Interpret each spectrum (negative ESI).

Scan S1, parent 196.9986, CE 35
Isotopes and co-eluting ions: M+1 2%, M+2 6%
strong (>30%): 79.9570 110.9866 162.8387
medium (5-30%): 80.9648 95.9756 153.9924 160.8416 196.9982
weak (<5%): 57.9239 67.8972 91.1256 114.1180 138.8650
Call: Reads as inorganic or metal-containing ion. tR 2.9 min.

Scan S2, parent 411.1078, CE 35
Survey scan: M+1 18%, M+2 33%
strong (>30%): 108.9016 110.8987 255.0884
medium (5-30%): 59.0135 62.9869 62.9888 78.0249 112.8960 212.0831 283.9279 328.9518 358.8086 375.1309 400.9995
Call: Likely Riboflavin, Cc1cc2nc3c(=O)[nH]c(=O)nc-3n(CC(O)C(O)C(O)CO)c2cc1C (C17H20N4O6, [M+Cl]-). Likely class: Pteridines and derivatives. A better scan would help confirm this. tR 3.1 min.
Assigned peaks: m/z 59.0135 C2H3O2-; m/z 212.0831 C12H10N3O- (C5H10ClNO5 lost); m/z 255.0884 C13H11N4O2- from *Cn1c2nc(=O)[nH]c(=O)c-2nc2cc(C)c(C)cc21; m/z 375.1309 C17H19N4O6- (HCl lost)
Ranked candidates for C17H20N4O6 [M+Cl]-: Riboflavin, Cc1cc2nc3c(=O)[nH]c(=O)nc-3n(CC(O)C(O)C(O)CO)c2cc1C, p=81%; Cc1ccc2c(nc3c(=O)[nH]c(=O)nc-3n2CC(O)C(O)C(O)CO)c1C, p=12%; none of these, p=7%

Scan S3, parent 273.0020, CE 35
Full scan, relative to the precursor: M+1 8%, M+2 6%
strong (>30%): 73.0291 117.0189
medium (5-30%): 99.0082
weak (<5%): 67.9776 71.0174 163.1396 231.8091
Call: Tentative formulas, best first: C6H10O10P-, score 0.84. The first would be C6H11O10P as [M-H]-. Assuming C6H10O10P-: fragments: 117.0189 C4H5O4-, 99.0082 C4H3O3-, 73.0291 C3H5O2-. tR 5.9 min.

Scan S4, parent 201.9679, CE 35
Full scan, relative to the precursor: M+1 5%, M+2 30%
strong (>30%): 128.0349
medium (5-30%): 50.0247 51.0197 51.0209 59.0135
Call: Unknown. tR 4.4 min.

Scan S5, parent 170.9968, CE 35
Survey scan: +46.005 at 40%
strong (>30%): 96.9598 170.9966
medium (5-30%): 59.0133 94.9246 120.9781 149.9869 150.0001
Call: Tentative formulas, best first: C3H7O6S-, score 0.53. The first would be C3H8O6S as [M-H]-. Assuming C3H7O6S-: fragments: 120.9781 C2HO6-, 96.9598 HO4S-, 59.0133 C2H3O2-. tR 1.7 min.

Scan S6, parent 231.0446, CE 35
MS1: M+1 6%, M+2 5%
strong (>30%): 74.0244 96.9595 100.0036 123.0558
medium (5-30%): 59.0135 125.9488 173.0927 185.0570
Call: Likely formula C8H12N2O4S ([M-H]-, ion C8H11N2O4S-). A better scan would help confirm this. tR 3.0 min.
Assigned peaks: m/z 59.0135 C2H3O2- (C6H8N2O2S lost); m/z 74.0244 C2H4NO2- (C6H7NO2S lost); m/z 96.9595 HO4S- (C8H10N2 lost); m/z 100.0036 C3H2NO3- (C5H9NOS lost); m/z 123.0558 C6H7N2O- (C2H4O3S lost); m/z 185.0570 C7H9N2O4- (CH2S lost)

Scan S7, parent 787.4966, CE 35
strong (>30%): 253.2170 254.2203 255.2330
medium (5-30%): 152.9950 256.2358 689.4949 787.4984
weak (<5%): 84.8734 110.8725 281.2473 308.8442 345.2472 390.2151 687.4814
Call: Likely formula C41H74NO11P ([M-H]-, ion C41H73NO11P-). What was isolated is the M+1 isotope of that ion. The spectrum may be mixed. tR 1.3 min.

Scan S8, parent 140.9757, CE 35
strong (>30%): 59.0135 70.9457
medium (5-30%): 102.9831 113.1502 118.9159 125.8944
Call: Reads as inorganic or metal-containing ion. tR 2.8 min.

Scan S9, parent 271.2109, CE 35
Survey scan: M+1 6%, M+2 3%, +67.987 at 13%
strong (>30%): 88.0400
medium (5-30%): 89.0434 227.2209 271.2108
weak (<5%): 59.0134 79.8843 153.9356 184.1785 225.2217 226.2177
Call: Likely N-Dodecanoyl-N-methylglycine, CCCCCCCCCCCC(=O)N(C)CC(=O)O or a close isomer (C15H29NO3, [M-H]-). What was isolated is the M+1 isotope of that ion. tR 1.2 min.

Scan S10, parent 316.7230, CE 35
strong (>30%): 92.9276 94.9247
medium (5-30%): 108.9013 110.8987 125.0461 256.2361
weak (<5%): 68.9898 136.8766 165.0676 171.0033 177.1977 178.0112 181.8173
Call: Reads as inorganic or metal-containing ion. tR 3.2 min.

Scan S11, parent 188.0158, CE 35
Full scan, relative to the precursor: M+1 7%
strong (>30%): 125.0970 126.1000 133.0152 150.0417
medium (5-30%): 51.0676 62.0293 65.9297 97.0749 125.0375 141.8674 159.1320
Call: Ion formula C5H5ClN5O-; adduct and structure open. What was isolated is the M+2 isotope of that ion. tR 3.8 min.

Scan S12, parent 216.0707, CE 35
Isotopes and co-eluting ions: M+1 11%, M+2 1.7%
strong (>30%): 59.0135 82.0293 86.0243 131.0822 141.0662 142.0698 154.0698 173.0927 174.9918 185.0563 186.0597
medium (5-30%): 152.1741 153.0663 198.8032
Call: Tentative composition C8H11N2O5-. What was isolated is the M+1 isotope of that ion. tR 5.2 min.

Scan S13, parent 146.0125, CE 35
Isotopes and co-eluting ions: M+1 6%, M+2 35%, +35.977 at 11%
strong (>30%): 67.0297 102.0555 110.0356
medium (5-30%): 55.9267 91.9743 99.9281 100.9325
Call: Tentative composition C4H5ClN3O-. tR 3.0 min.
Assigned peaks: m/z 67.0297 C3H3N2- (CH2ClNO lost); m/z 110.0356 C4H4N3O- (HCl lost)
Ranked candidates for C4H6ClN3O [M-H]-: 3-(chloromethyl)-4-methyl-1H-1,2,4-triazol-5-one, Cn1c(CCl)n[nH]c1=O, p=16%; none of these, p=84%

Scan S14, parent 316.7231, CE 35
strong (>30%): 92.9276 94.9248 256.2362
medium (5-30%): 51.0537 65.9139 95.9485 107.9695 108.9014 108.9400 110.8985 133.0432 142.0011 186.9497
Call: Reads as inorganic or metal-containing ion. tR 4.7 min.

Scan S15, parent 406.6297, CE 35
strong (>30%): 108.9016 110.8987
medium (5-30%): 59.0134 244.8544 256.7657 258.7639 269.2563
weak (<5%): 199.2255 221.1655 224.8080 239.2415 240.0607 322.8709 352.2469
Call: Reads as inorganic or metal-containing ion. tR 3.2 min.

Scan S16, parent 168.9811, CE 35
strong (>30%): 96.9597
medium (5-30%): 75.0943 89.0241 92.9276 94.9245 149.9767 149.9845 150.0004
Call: Tentative composition C3H5O6S-. tR 4.6 min.
Assigned peaks: m/z 89.0241 C3H5O3- (SO3 lost); m/z 96.9597 HO4S- (C3H4O2 lost)
Ranked candidates for C3H6O6S [M-H]-: Glycerone sulfate, O=C(CO)COS(=O)(=O)O, p=12%; none of these, p=88%

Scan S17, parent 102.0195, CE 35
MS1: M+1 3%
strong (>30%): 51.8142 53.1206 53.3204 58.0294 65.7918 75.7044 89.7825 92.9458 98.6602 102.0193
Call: Ion formula C3H4NO3-; adduct and structure open. A better scan would help confirm this. Much of the strong signal is not assigned to this ion. tR 2.6 min.

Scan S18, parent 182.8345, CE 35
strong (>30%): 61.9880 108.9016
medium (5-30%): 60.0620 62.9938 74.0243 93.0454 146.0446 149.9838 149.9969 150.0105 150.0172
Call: Unassigned. tR 4.1 min.

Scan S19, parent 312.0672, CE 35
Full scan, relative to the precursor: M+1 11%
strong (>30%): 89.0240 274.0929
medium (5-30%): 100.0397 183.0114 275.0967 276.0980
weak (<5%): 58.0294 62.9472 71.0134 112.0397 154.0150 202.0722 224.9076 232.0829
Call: Likely formula C11H17NO7 ([M+Cl]-, ion C11H17ClNO7-). What was isolated is the M+2 isotope of that ion. tR 3.1 min.

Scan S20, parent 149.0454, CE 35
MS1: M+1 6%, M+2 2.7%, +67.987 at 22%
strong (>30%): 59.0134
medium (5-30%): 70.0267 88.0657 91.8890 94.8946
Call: Likely formula C5H10O5 ([M-H]-, ion C5H9O5-). tR 5.3 min.
Assigned peaks: m/z 59.0134 C2H3O2- (C3H6O3 lost)

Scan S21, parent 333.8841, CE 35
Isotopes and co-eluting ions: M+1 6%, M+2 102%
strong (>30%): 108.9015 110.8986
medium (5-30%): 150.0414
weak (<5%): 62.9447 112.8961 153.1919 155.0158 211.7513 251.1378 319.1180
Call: Reads as inorganic or metal-containing ion. tR 3.7 min.

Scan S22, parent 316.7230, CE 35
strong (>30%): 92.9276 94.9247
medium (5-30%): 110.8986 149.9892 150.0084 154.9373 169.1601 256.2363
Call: Reads as inorganic or metal-containing ion. tR 4.1 min.

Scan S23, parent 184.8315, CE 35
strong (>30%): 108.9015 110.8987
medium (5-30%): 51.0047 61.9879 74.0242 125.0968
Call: Reads as inorganic or metal-containing ion. A better scan would help confirm this. The spectrum may be mixed. tR 3.0 min.

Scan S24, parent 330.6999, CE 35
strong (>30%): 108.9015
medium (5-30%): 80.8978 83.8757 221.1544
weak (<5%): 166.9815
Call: Reads as inorganic or metal-containing ion. tR 4.6 min.

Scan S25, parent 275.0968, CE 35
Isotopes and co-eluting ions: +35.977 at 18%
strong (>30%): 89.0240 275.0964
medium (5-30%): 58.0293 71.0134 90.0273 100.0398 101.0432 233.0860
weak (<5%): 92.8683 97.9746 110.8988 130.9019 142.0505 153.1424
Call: Likely formula C11H17NO7 ([M-H]-, ion C11H16NO7-). What was isolated is the M+1 isotope of that ion. tR 3.1 min.

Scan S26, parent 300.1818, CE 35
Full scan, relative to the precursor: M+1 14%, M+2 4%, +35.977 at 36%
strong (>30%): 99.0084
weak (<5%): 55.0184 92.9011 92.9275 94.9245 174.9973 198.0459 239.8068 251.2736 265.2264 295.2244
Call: Tentative formulas, best first: C15H26NO5-, score 0.91. The first would be C15H27NO5 as [M-H]-. Assuming C15H26NO5-: fragments: 99.0084 C4H3O3-, 55.0184 C3H3O-. tR 3.3 min.

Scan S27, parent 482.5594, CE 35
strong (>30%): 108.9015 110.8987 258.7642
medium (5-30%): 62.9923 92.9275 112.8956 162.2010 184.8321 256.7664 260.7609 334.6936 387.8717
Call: Reads as inorganic or metal-containing ion. tR 3.2 min.

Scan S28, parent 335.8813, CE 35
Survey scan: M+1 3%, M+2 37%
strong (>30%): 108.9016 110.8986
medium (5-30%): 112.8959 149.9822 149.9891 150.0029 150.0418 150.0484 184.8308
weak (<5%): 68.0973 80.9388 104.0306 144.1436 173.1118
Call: Reads as inorganic or metal-containing ion. tR 3.7 min.

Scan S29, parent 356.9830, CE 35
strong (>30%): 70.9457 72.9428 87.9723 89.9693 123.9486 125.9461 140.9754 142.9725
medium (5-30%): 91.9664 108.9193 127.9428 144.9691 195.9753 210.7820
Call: Reads as inorganic or metal-containing ion. tR 2.6 min.

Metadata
Source: Vibrio cholerae
Instrument: Thermo Fusion Orbitrap
Method: hilic neg
Material: bacterial cells
Strain: N16961 background
This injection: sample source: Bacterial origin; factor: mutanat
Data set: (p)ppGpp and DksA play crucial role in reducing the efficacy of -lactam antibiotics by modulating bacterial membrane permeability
